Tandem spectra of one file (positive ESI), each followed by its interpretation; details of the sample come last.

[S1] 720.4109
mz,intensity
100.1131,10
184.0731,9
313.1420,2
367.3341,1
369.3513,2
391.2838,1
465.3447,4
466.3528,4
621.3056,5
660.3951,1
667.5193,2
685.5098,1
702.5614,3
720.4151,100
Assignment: Precursor loses C2H4O2 to 660.3951. Low-mass fragments fit 100.1131 C6H14N+. No formula scored well. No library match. tR 295 s.

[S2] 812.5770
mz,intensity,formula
184.0725,20,C5H15NO4P+
794.5677,100,C45H81NO8P+ loss of H2O
812.5760,85,precursor
Assignment: Tentative composition C45H83NO9P+. tR 297 s.

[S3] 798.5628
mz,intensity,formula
184.0734,24,C5H15NO4P+
391.2836,4,C24H39O4+
780.5532,100,C44H79NO8P+ loss of H2O
798.5632,77,precursor
Assignment: Likely formula C44H80NO9P ([M+H]+, ion C44H81NO9P+). Class: Glycerophospholipids. tR 301 s.

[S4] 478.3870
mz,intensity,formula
88.0796,2,
88.1132,100,C5H14N+
147.1255,2,
355.3332,14,
365.3268,8,
383.3290,38,C27H43O+ loss of C2H9NO3
443.1816,2,
443.3792,5,
443.3940,5,
443.4096,5,
460.3878,5,
461.3958,8,
478.3886,46,precursor
Assignment: Composition C29H52NO4+; not identified further. A better scan would help confirm this. tR 304 s.

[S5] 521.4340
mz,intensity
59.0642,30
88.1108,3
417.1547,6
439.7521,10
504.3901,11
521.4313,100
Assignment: Tentative composition C31H57N2O4+. This ion alone may not settle the call. tR 304 s.

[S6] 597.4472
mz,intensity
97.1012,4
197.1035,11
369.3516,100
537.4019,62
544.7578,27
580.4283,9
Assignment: Formula candidates: C33H61N2O7+ 0.08. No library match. tR 305 s.

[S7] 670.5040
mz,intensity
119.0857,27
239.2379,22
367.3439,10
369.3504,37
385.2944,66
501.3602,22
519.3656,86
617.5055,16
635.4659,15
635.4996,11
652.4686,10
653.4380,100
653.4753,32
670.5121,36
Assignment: Precursor loses H2O + NH3 to 635.4659. Low-mass fragments fit 119.0857 C9H11+. No formula scored well. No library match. tR 305 s.

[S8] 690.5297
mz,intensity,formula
184.0725,8,C9H12O4+•
211.1129,6,C15H15O+
313.2754,7,C19H37O3+
337.2734,22,C21H37O3+
339.2906,32,C21H39O3+
369.3460,18,
515.3799,8,
637.4860,49,C41H65O5+ loss of 2 H2O + NH3
637.5134,9,
655.4828,29,
655.5036,20,
673.4915,6,
673.5271,8,C41H71NO6+•
690.5197,100,
Assignment: Tentative composition C41H72NO7+. tR 305 s.

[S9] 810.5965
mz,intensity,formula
184.0728,21,C5H15NO4P+
792.5868,83,C46H83NO7P+ loss of H2O
810.5963,100,precursor
Assignment: Tentative composition C46H85NO8P+. tR 305 s.

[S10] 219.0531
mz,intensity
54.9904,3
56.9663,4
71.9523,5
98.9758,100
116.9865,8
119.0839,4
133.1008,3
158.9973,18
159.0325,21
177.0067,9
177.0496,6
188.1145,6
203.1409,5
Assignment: Likely metal adduct ion. tR 306 s.

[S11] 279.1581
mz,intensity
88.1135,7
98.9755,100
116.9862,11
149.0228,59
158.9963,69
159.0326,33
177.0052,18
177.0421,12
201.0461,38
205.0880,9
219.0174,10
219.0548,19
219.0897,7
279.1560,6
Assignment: Probably not a sample metabolite as such: calcium adduct ion, CaC10H27N2O4+. tR 306 s.

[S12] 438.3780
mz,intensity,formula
89.0610,14,
133.0901,14,
149.0240,12,
181.0790,9,
239.1493,100,C10H23O6+
253.1365,8,
341.2666,9,
366.2564,13,
385.2647,10,
403.2547,10,
421.2466,23,
421.3504,96,C23H49O6+ loss of NH3
421.3871,17,
438.3820,95,precursor
Assignment: Likely formula C23H48O6 ([M+NH4]+, ion C23H52NO6+). Class: Organooxygen compounds. A better scan would help confirm this. tR 306 s.
Possible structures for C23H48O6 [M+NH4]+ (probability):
- 2-[2-[2-[2-(2-tridecoxyethoxy)ethoxy]ethoxy]ethoxy]ethanol, CCCCCCCCCCCCCOCCOCCOCCOCCOCCO (0.18)
- CCCCCCCCCCCC(C)OCCOCCOCCOCCOCCO (in silico) (0.07)
- CC(C)CC(C)CCCC(C)CCOCCOCCOCCOCCOCCO (0.03)
- none of these (0.72)

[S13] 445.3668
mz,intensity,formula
95.0871,3,
135.1188,2,
139.0762,11,C8H11O2+
149.1319,4,C11H17+
163.1477,3,C12H19+
165.0537,2,C9H9O3+
179.0707,2,C10H11O3+
193.0838,5,
219.1354,2,
289.2867,8,
307.3003,10,C21H39O+
417.3693,4,
427.3549,10,C29H47O2+ loss of H2O
445.3680,100,precursor
Assignment: Tentative composition C29H49O3+. A better scan would help confirm this. tR 307 s.

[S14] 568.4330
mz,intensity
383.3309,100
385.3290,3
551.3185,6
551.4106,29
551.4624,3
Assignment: Precursor loses NH3 to 551.4106. Formula candidates: C36H58NO4+ 0.40. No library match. tR 307 s.

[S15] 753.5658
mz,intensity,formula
184.0735,23,C9H12O4+•
185.0784,7,
266.9774,5,
349.1972,6,C27H25+
367.2126,22,C20H31O6+
369.3518,64,C27H45+
370.3568,7,
383.3326,14,C27H43O+
384.3364,7,
682.5428,5,
717.5542,8,
718.5237,4,
735.5549,100,C47H75O6+ loss of H2O
736.5566,6,
Assignment: Tentative composition C47H77O7+. tR 308 s.
Possible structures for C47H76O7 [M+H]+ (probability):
- CCC=CCC=CCC=CCCCC(=O)OCC1OC(OC2CCC3(C)C(=CCC4C3CCC3(C)C(C(C)CCCC(C)C)CCC43)C2)C(O)C(O)C1O (in silico) (0.16)
- none of these (0.84)

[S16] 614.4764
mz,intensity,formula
147.1162,3,
161.1319,3,
369.3500,100,C27H45+
579.4398,14,C38H59O4+ loss of H2O + NH3
614.4769,25,precursor
Assignment: Likely formula C38H60O5 ([M+NH4]+, ion C38H64NO5+). Class: Steroids and steroid derivatives. tR 310 s.

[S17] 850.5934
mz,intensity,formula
184.0730,20,C5H15NO4P+
832.5838,100,C48H83NO8P+ loss of H2O
850.5933,88,precursor
Assignment: A weak lead: PC 40:6;O, C48H84NO9P, [M+H]+. tR 311 s.

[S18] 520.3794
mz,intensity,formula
108.0474,6,C3H10NOS+
135.1151,4,
147.1152,9,
152.0376,18,C4H10NO3S+
161.1352,3,
175.1472,4,
175.1561,3,
184.0700,4,
259.2386,4,
351.2910,6,C22H39O3+
368.3421,4,
369.3498,100,C27H45+
502.3290,4,
520.3831,20,precursor
Assignment: Tentative composition C31H54NO3S+. Class: Steroids and steroid derivatives. tR 317 s.

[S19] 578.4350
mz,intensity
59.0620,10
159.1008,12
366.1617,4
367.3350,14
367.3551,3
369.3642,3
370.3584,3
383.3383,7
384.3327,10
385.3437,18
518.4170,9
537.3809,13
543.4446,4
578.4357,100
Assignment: Precursor loses C2H4O2 to 518.4170. No formula scored well. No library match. tR 317 s.

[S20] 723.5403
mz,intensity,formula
540.4732,21,
664.4638,28,C36H68NNaO6P+ loss of C3H9N
723.5381,100,precursor
Assignment: A weak lead: SM 34:2;O2, C39H77N2O6P, [M+Na]+. tR 318 s.

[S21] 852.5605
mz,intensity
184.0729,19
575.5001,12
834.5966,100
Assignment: Composition C43H83NO13P+; not identified further. A better scan would help confirm this. tR 318 s.

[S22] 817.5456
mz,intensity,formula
163.1107,3,
179.1064,2,
217.1585,23,C15H21O+
219.1742,100,C15H23O+
260.1649,10,C16H22NO2+
346.1758,29,C18H24N3O4+
508.2792,3,
564.3420,99,C33H46N3O5+
632.3305,30,C36H46N3O7+
688.3942,40,C40H54N3O7+
744.4556,25,C44H62N3O7+ loss of C4H11N
782.5097,43,C48H68N3O6+ loss of H2O + NH3
799.6079,2,
817.5458,84,precursor
Assignment: Likely formula C48H69N3O7 ([M+NH4]+, ion C48H73N4O7+). Class: Benzene and substituted derivatives. tR 320 s.
Possible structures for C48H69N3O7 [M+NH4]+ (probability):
- CC(C)(C)c1cc(Cn2c(=O)n(Cc3cc(C(C)(C)C)c(O)c(C(C)(C)C)c3)c(=O)n(C(O)c3cc(C(C)(C)C)c(O)c(C(C)(C)C)c3)c2=O)cc(C(C)(C)C)c1O (in silico) (0.12)
- CC(C)(C)c1cc(Cn2c(=O)n(Cc3cc(C(C)(C)C)c(O)c(C(C)(C)C)c3)c(=O)n(Cc3cc(C(C)(C)C)c(O)c(C(C)(C)CO)c3)c2=O)cc(C(C)(C)C)c1O (in silico) (0.04)
- none of these (0.84)

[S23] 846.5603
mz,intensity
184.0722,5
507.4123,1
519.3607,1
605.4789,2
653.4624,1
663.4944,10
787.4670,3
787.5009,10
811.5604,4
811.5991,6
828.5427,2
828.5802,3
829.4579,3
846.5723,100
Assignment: Tentative composition C46H82NNaO9P+. tR 321 s.

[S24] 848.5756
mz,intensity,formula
184.0743,1,
219.1740,2,C15H23O+
220.1792,1,
525.2802,1,
576.2667,1,
631.3193,1,
632.3308,2,
665.5095,10,
688.3788,1,
743.4378,1,
744.4651,1,
789.5029,17,C43H75NaO9P+ loss of C3H9N
830.5662,1,C46H82NNaO8P+ loss of H2O
848.5775,100,precursor
Assignment: Probably PC 38:4;O, C46H84NO9P, as [M+Na]+. tR 321 s.

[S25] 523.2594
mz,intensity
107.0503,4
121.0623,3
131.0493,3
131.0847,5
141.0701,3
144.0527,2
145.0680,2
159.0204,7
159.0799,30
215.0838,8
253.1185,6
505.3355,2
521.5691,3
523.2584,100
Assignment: Low-mass fragments fit 141.0701 C11H9+, 107.0503 C7H7O+. No formula scored well. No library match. tR 322 s.

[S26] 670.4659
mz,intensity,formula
119.0853,21,C9H11+
369.3496,2,
385.2930,3,
413.3233,2,
519.3713,4,
533.3856,3,
653.4409,100,C40H61O7+ loss of NH3
670.4677,45,precursor
Assignment: Likely formula C40H60O7 ([M+NH4]+, ion C40H64NO7+). tR 325 s.
Possible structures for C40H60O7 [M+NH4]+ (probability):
- CCCCCCCCCCCCCCCCCC(=O)OCC(O)C1OC(c2ccc(C)cc2)OC2COC(c3ccc(C)cc3)OC21 (0.30)
- CCCCCCCCCCCCCCCCCC(=O)OCC(O)C1OC(c2ccc(C)c(C)c2)OC2COC(c3ccccc3)OC21 (in silico) (0.03)
- CCCCCCCCCCCCCCCC(=O)OCC(O)C1OC(c2ccc(CC)cc2)OC2COC(c3ccc(CC)cc3)OC21 (in silico) (0.03)
- none of these (0.64)

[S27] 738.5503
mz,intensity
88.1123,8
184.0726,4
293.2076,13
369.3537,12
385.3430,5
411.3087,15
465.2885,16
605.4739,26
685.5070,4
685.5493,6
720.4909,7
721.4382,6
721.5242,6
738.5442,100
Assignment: Precursor loses NH3 to 721.5242. Low-mass fragments fit 88.1123 C5H14N+. No formula scored well. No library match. tR 328 s.

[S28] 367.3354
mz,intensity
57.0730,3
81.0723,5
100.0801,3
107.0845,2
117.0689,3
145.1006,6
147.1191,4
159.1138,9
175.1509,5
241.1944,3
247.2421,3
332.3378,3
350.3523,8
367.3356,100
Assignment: Composition C27H43+; not identified further. tR 329 s.

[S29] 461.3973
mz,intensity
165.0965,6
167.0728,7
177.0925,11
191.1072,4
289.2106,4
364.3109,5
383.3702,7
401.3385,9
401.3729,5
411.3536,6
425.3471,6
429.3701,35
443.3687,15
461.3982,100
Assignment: Tentative composition C30H53O3+. tR 330 s.

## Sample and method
Source: Rattus norvegicus
Material: plasma
Genotype: low capacity runner
Method: reversed phase LC-QTOF
Feeding state: Fed
Treatment: caloric restriction 40%
Time: 52 weeks of diet
Project: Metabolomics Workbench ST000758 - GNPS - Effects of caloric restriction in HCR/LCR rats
Keywords: Metabolomics Workbench, ST000758, MS analysis
MassIVE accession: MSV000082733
